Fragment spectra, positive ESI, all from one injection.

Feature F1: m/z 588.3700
59.0497, 39 = C3H7O+;
81.0701, 39 = C6H9+;
89.0599, 51 = C4H9O2+;
97.1013, 53 = C7H13+;
107.0856, 31 = C8H11+;
109.1014, 29 = C8H13+;
125.0962, 72 = C8H13O+;
189.1125, 42 = C9H17O4+;
227.1281, 100 = C12H19O4+;
245.1382, 36 = C12H21O5+
Annotation: Likely formula C30H50O10 ([M+NH4]+, ion C30H54NO10+). Estimated probability 0.83. Elutes at 3.8 min.

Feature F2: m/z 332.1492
105.0335, 11 = C7H5O+;
149.0597, 100 = C9H9O2+;
150.0630, 10
Annotation: [M+NH4]+ of C18H18O5; best candidate, uncertain: Diethylene glycol dibenzoate, O=C(OCCOCCOC(=O)c1ccccc1)c1ccccc1. Likely class: Benzene and substituted derivatives. Estimated probability 0.70. Elutes at 3.8 min.
Possible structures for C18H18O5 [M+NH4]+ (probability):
- Diethylene glycol dibenzoate, O=C(OCCOCCOC(=O)c1ccccc1)c1ccccc1 (70%)
- other (30%)

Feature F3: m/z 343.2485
57.0704, 22 = C4H9+;
97.1012, 13 = C7H13+;
105.0336, 100 = C7H5O+;
106.0369, 9;
109.1013, 13 = C8H13+;
125.0961, 16 = C8H13O+;
127.1118, 11 = C8H15O+;
149.0599, 73 = C9H9O2+;
163.0755, 14 = C10H11O2+;
283.0260, 10
Annotation: Likely formula C19H34O5 ([M+H]+, ion C19H35O5+). A better scan would help confirm this. Estimated probability 0.70. Elutes at 3.8 min.

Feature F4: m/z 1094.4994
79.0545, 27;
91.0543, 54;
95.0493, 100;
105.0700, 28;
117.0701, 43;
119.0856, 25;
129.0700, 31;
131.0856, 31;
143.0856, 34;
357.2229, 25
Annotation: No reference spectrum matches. No formula scored well. Small ions: 143.0856 C11H11+, 131.0856 C10H11+, 129.0700 C10H9+, 119.0856 C9H11+, 117.0701 C9H9+, 105.0700 C8H9+, 91.0543 C7H7+, 79.0545 C6H7+. Commonly read as 91.0543 (benzyl or tropylium), though other structures fit. Elutes at 3.8 min.

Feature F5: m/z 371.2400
57.0704, 100 = C4H9+;
83.0857, 23 = C6H11+;
93.0700, 22 = C7H9+;
97.1013, 63 = C7H13+;
109.1013, 22 = C8H13+;
125.0962, 77 = C8H13O+;
127.1118, 42 = C8H15O+;
189.1122, 48 = C9H17O4+;
227.1280, 40 = C12H19O4+;
371.2425, 41 = C20H35O6+ (precursor)
Annotation: Tentative composition C20H35O6+. Estimated probability 0.88. Elutes at 3.9 min.

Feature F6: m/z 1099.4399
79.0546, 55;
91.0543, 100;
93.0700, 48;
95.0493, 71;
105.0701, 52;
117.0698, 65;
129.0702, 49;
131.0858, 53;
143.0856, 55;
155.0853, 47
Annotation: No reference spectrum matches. No formula scored well. Small ions: 155.0853 C12H11+, 143.0856 C11H11+, 131.0858 C10H11+, 129.0702 C10H9+, 117.0698 C9H9+, 105.0701 C8H9+, 93.0700 C7H9+, 91.0543 C7H7+, 79.0546 C6H7+. Commonly read as 91.0543 (benzyl or tropylium), though other structures fit. Elutes at 3.9 min.

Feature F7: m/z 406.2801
57.0704, 45 = C4H9+;
97.1013, 36 = C7H13+;
125.0962, 57 = C8H13O+;
127.1118, 34 = C8H15O+;
189.1122, 48 = C9H17O4+;
201.1485, 66 = C11H21O3+;
227.1280, 80;
245.1382, 36 = C12H21O5+;
371.2432, 100 = C20H35O6+ (H2O + NH3 lost);
372.2464, 26
Annotation: Tentative composition C20H40NO7+. Elutes at 3.9 min.

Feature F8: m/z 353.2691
67.0546, 43 = C5H7+;
81.0701, 64 = C6H9+;
93.0700, 47 = C7H9+;
95.0856, 65 = C7H11+;
107.0856, 40 = C8H11+;
121.1013, 42 = C9H13+;
135.1169, 36 = C10H15+;
149.1326, 35 = C11H17+;
243.2108, 47 = C18H27+;
261.2213, 100 = C18H29O+ (C3H8O3 lost)
Annotation: Tentatively the lipid MG 18:3 (C21H36O4, [M+H]+). Estimated probability 0.57. Elutes at 3.9 min.

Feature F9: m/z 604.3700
59.0609, 21;
67.0546, 23 = C5H7+;
97.1013, 40 = C7H13+;
101.0711, 62;
109.1013, 27 = C8H13+;
125.0962, 60 = C8H13O+;
189.1122, 47 = C9H17O4+;
227.1280, 100 = C12H19O4+;
399.2377, 34 = C21H35O7+;
425.3430, 19 = C29H45O2+
Annotation: Tentative composition C30H54NO11+. Elutes at 3.9 min.

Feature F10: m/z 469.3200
81.0701, 35 = C6H9+;
83.0857, 29 = C6H11+;
89.0599, 28 = C4H9O2+;
93.0700, 26 = C7H9+;
95.0858, 32 = C7H11+;
109.0649, 47 = C7H9O+;
415.2849, 53;
433.2955, 100 = C23H45O5S+ (2 H2O lost);
434.2987, 31;
451.3062, 55 = C23H47O6S+ (H2O lost)
Annotation: Tentative composition C23H49O7S+. A better scan would help confirm this. Estimated probability 0.72. Elutes at 3.9 min.
Possible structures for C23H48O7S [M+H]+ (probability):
- OCCOCCOCCOCCOCCOCCOCCCCCCCCCCCS (30%)
- CCCCCCCCCCC(S)OCCOCCOCCOCCOCCOCCO (3%)
- other (67%)

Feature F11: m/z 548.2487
81.0700, 22 = C6H9+;
89.0599, 21 = C4H9O2+;
95.0856, 23 = C7H11+;
107.0856, 16 = C8H11+;
109.1014, 19 = C8H13+;
125.0961, 32 = C8H13O+;
149.0599, 100 = C9H9O2+;
163.0757, 19 = C10H11O2+;
193.0864, 19 = C11H13O3+;
492.4044, 17
Annotation: Tentative composition C28H38NO10+. Estimated probability 0.57. Elutes at 3.9 min.
Possible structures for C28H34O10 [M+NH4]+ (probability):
- bis[2-(2-benzoyloxyethoxy)ethyl] hexanedioate, O=C(CCCCC(=O)OCCOCCOC(=O)c1ccccc1)OCCOCCOC(=O)c1ccccc1 (30%)
- other (70%)

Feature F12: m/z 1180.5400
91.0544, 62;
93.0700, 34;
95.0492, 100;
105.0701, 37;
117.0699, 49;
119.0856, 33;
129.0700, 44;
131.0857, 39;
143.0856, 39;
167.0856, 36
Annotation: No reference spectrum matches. No formula scored well. Small ions: 143.0856 C11H11+, 131.0857 C10H11+, 129.0700 C10H9+, 119.0856 C9H11+, 117.0699 C9H9+, 105.0701 C8H9+, 93.0700 C7H9+, 91.0544 C7H7+. Commonly read as 91.0544 (benzyl or tropylium), though other structures fit. Elutes at 3.9 min.

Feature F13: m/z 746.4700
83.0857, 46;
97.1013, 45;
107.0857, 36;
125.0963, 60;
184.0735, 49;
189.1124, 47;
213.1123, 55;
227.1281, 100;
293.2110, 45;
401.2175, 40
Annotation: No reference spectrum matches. Candidate ion formulas, none certain: C38H68NO13+ 0.16. Small ions: 107.0857 C8H11+, 97.1013 C7H13+, 83.0857 C6H11+. Elutes at 4.0 min.

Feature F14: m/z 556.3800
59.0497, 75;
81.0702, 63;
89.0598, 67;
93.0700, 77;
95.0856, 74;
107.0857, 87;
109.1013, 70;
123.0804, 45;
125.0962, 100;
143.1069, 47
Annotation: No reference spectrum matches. No formula scored well. Small ions: 109.1013 C8H13+, 107.0857 C8H11+, 95.0856 C7H11+, 93.0700 C7H9+, 89.0598 C4H9O2+, 81.0702 C6H9+, 59.0497 C3H7O+. Commonly read as 89.0598 (polyethylene glycol unit), though other structures fit. Elutes at 4.0 min.

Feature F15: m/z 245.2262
81.0700, 31 = C6H9+;
95.0856, 34 = C7H11+;
97.1013, 34 = C7H13+;
105.0334, 44;
119.0854, 35 = C9H11+;
121.0284, 44;
133.1010, 40 = C10H13+;
147.1168, 29 = C11H15+ (C7H14 lost);
161.1325, 38 = C12H17+ (C6H12 lost);
245.2262, 100 = C18H29+ (precursor)
Annotation: The ion is C18H29+. Estimated probability 0.93. Elutes at 4.0 min.

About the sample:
Species: Homo sapiens
Mass spectrometer: Q Exactive
Material: feces
Extract: ethanol-water (9:1)
Method: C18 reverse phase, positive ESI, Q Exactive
Tags: SEED, untargeted metabolomics, fecal
